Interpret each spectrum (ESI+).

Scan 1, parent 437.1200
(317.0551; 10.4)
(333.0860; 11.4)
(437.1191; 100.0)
Best ion formula, uncertain: C22H22NaO8+. A better scan would help confirm this.

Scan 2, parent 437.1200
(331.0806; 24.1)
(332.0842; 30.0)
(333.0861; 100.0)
Best ion formula, uncertain: C22H22NaO8+. A better scan would help confirm this.

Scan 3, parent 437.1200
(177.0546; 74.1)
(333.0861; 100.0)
Best ion formula, uncertain: C22H22NaO8+. A better scan would help confirm this.

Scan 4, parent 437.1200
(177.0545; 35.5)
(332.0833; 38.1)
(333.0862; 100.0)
Best ion formula, uncertain: C22H22NaO8+. A better scan would help confirm this.

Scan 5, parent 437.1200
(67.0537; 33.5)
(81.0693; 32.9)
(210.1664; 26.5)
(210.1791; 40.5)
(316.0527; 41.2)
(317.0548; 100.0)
Best ion formula, uncertain: C22H22NaO8+. A better scan would help confirm this.

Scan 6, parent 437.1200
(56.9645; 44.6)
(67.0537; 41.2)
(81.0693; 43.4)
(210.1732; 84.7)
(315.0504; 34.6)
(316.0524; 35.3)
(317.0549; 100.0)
Best ion formula, uncertain: C22H22NaO8+. A better scan would help confirm this.

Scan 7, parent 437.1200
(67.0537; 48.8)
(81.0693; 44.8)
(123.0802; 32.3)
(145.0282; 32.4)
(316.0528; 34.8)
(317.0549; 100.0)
Best ion formula, uncertain: C22H22NaO8+. A better scan would help confirm this.
Peak assignments: m/z 67.0537 C5H7+; m/z 81.0693 C6H9+; m/z 123.0802 C8H11O+; m/z 145.0282 C9H5O2+

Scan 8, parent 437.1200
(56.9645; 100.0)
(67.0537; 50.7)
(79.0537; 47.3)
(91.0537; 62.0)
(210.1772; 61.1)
Best ion formula, uncertain: C22H22NaO8+. A better scan would help confirm this. Much of the strong signal is not assigned to this ion.
